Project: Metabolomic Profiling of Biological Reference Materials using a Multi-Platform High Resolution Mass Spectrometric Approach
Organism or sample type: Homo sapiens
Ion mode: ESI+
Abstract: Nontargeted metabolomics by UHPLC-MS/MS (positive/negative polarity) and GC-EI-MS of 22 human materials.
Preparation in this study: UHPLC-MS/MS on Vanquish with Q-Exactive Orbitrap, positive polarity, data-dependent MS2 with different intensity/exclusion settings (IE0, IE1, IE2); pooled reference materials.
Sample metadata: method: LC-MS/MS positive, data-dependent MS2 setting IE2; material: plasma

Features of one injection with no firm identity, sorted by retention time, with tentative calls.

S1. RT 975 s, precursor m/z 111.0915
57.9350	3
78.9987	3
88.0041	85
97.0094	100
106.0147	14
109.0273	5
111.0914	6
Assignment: Tentative composition C6H11N2+. May be an in-source fragment. Much of the strong signal is not assigned to this ion.

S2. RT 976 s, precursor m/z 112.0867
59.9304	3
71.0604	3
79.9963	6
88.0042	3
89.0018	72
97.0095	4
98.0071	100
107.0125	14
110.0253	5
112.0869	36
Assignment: Ion C5H10N3+, likely [M+H]+ of C5H9N3; structure open. Much of the strong signal is not assigned to this ion.

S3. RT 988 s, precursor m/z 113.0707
68.8802	3
69.0448	44	C3H5N2+ loss of C2H4O
89.0018	3
90.0008	19
98.0072	4
99.0059	18
108.0108	4
111.0246	4
113.0707	100	C5H9N2O+ precursor
Assignment: Ion C5H9N2O+, likely [M+H]+ of C5H8N2O; structure open.
Structure candidates for C5H8N2O [M+H]+, most likely first: OCCn1ccnc1 (45%); not listed (55%)

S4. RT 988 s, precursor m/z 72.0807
55.0545	21	C4H7+ loss of NH3
57.0575	11
68.9205	3
69.9823	3
72.0808	100	C4H10N+ precursor
Assignment: Ion formula C4H10N+; adduct and structure open. May be an in-source fragment.

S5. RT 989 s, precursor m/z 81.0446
54.0341	100	C3H4N+ loss of HCN
81.0447	44	C4H5N2+ precursor
Assignment: Ion C4H5N2+, likely [M+H]+ of C4H4N2; structure open.
Structure candidates for C4H4N2 [M+H]+, most likely first: Pyrazine, c1cnccn1 (28%); Pyrimidine, c1cncnc1 (16%); Pyridazine, c1ccnnc1 (5%); not listed (51%)

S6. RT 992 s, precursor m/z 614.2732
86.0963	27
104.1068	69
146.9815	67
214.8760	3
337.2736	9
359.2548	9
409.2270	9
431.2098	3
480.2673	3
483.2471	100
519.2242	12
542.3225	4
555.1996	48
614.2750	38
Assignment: Mass differences fit C3H9N to 555.1996. Fragments with one fitting formula: 104.1068 C5H14NO+, 86.0963 C5H12N+. Commonly read as 104.1068 (choline), 86.0963 (leucine or isoleucine immonium), though other structures fit. No confident formula. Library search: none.

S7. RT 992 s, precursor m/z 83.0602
54.8321	6
56.0497	100	C3H6N+ loss of HCN
63.9012	6
73.3780	6
83.0603	81	C4H7N2+ precursor
Assignment: Ion C4H7N2+, likely [M+H]+ of C4H6N2; structure open. Class: Azoles. A better scan would help confirm this.
Structure candidates for C4H6N2 [M+H]+, most likely first: Fomepizole, Cc1cn[nH]c1 (47%); 4-methylimidazole, Cc1cnc[nH]1 (5%); N-methylpyrazole, Cn1cccn1 (3%); not listed (45%)

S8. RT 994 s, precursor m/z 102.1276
58.0654	11	C3H8N+ loss of C3H8
59.0732	8
60.0447	2
60.0810	1	C3H10N+ loss of C3H6
61.0399	9
72.0806	3	C4H10N+ loss of C2H6
74.0599	2
74.0963	11	C4H12N+ loss of C2H4
102.1276	100	C6H16N+ precursor
Assignment: [M+H]+ of C6H15N, probably Triethylamine, CCN(CC)CC. Class: Organonitrogen compounds.
Structure candidates for C6H15N [M+H]+, most likely first: Triethylamine, CCN(CC)CC (76%); not listed (24%)

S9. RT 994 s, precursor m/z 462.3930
60.0446	23	C2H6NO+
64.9327	6
95.0851	10	C7H11+
101.9514	7
159.1168	9	C12H15+
184.0735	22
288.9139	8
326.1866	7
367.3361	81	C27H43+ loss of C2H9NO3
385.3446	41	C27H45O+ loss of C2H7NO2
444.3831	100	C29H50NO2+ loss of H2O
Assignment: Tentatively CC(=O)NC1CC2C3CCC(C(C)CCCC(C)C)C3(C)CCC2C2(C)CCC(O)CC12O or a related isomer (C29H51NO3, [M+H]+). Class: Steroids and steroid derivatives.
Structure candidates for C29H51NO3 [M+H]+, most likely first: CC(=O)NC1CC2C3CCC(C(C)CCCC(C)C)C3(C)CCC2C2(C)CCC(O)CC12O (30%); CC(=O)OC1CCC2(C)C3CCC4(C)C(C(C)CCCC(C)C)CCC4C3CC(O)C2(N)C1 (5%); CC(=O)OC1CCC2(C)C(C1)C(O)C(N)C1C3CCC(C(C)CCCC(C)C)C3(C)CCC12 (3%); not listed (62%)

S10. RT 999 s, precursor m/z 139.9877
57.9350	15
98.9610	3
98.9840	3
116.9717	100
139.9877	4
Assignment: Reads as inorganic or metal-containing ion.

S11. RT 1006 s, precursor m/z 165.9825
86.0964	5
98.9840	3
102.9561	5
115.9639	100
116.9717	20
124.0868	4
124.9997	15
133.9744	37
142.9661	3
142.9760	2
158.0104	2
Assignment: Reads as inorganic or metal-containing ion.

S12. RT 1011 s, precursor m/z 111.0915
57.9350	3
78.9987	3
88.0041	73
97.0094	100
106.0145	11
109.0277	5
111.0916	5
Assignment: Tentative composition C6H11N2+. May be an in-source fragment. Much of the strong signal is not assigned to this ion.

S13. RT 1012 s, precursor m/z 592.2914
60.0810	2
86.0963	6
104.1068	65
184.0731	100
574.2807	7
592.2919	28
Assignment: Fragments with one fitting formula: 104.1068 C5H14NO+, 86.0963 C5H12N+. Commonly read as 104.1068 (choline), though other structures fit. Tentative formulas, best first: C31H46NO8S+ (score 0.11, explains 96%). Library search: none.

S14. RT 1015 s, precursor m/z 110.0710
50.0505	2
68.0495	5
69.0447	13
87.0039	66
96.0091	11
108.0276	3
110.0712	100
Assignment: Ion C5H8N3+, likely [M+H]+ of C5H7N3; structure open.

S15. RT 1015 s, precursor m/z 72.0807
50.0340	3
50.4406	2
52.9123	3
55.0545	23	C4H7+ loss of NH3
56.1283	3
57.0575	10
57.4964	3
67.2643	3
72.0808	100	C4H10N+ precursor
Assignment: Ion formula C4H10N+; adduct and structure open. May be an in-source fragment.

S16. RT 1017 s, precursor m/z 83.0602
53.6847	3
56.0498	100	C3H6N+ loss of HCN
68.4526	4
83.0603	78	C4H7N2+ precursor
Assignment: Ion C4H7N2+, likely [M+H]+ of C4H6N2; structure open. A better scan would help confirm this.
Structure candidates for C4H6N2 [M+H]+, most likely first: Fomepizole, Cc1cn[nH]c1 (40%); 1-Methylimidazole, Cn1ccnc1 (9%); 4-methylimidazole, Cc1cnc[nH]1 (5%); not listed (46%)

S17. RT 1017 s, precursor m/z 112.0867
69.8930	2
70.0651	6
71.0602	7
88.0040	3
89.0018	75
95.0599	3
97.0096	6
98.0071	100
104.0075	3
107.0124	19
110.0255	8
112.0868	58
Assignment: Ion C5H10N3+, likely [M+H]+ of C5H9N3; structure open. Much of the strong signal is not assigned to this ion.

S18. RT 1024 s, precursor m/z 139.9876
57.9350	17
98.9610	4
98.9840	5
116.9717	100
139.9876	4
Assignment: Reads as inorganic or metal-containing ion.

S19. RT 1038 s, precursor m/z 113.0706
69.0448	48	C3H5N2+ loss of C2H4O
70.0650	8	C4H8N+ loss of HNCO
78.0562	4
81.0448	4	C4H5N2+ loss of CH4O
90.0007	14
96.0810	4
98.0072	5
99.0058	27
113.0708	100	C5H9N2O+ precursor
Assignment: Ion C5H9N2O+, likely [M+H]+ of C5H8N2O; structure open.
Structure candidates for C5H8N2O [M+H]+, most likely first: OCCn1ccnc1 (45%); not listed (55%)

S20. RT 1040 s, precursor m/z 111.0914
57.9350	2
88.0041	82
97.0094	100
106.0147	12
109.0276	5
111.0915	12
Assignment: Tentative composition C6H11N2+. Another ion of the same compound would help confirm this. Much of the strong signal is not assigned to this ion.

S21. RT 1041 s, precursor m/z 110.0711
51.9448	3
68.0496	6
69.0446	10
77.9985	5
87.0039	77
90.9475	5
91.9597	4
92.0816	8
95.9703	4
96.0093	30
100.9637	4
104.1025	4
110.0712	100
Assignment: Tentative composition C5H8N3+. A better scan would help confirm this. Much of the strong signal is not assigned to this ion.

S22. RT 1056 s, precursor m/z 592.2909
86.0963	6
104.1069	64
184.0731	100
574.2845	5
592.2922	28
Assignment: Fragments with one fitting formula: 104.1069 C5H14NO+, 86.0963 C5H12N+. Commonly read as 104.1069 (choline), though other structures fit. No confident formula. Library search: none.

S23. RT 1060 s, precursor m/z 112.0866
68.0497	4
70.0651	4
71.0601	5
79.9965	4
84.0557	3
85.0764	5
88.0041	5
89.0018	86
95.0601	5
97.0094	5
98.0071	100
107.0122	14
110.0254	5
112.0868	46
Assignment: Ion C5H10N3+, likely [M+H]+ of C5H9N3; structure open. Much of the strong signal is not assigned to this ion.

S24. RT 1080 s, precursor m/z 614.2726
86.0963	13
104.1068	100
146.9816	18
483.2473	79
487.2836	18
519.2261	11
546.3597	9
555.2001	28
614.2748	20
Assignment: Mass differences fit C3H9N to 555.2001. Fragments with one fitting formula: 104.1068 C5H14NO+, 86.0963 C5H12N+. Commonly read as 104.1068 (choline), though other structures fit. No confident formula. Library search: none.

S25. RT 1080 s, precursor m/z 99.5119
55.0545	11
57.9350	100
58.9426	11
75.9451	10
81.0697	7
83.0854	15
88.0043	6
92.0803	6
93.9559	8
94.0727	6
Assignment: No confident formula. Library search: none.

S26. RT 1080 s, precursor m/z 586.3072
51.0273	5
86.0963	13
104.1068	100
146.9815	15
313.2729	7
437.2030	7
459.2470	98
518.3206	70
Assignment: Fragments with one fitting formula: 104.1068 C5H14NO+, 86.0963 C5H12N+. Commonly read as 104.1068 (choline), though other structures fit. No confident formula. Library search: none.

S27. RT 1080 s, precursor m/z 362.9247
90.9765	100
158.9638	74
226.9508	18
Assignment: Probably not a sample metabolite as such: salt cluster ion, C5H5O10Na6+.

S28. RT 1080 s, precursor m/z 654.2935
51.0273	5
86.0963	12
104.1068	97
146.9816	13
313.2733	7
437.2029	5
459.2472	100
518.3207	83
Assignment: Fragments with one fitting formula: 104.1068 C5H14NO+, 86.0963 C5H12N+. Commonly read as 104.1068 (choline), though other structures fit. No confident formula. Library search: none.

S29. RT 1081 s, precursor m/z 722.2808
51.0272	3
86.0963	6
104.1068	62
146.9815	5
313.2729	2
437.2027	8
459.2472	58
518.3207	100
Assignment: Fragments with one fitting formula: 104.1068 C5H14NO+, 86.0963 C5H12N+. Commonly read as 104.1068 (choline), though other structures fit. No confident formula. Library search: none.
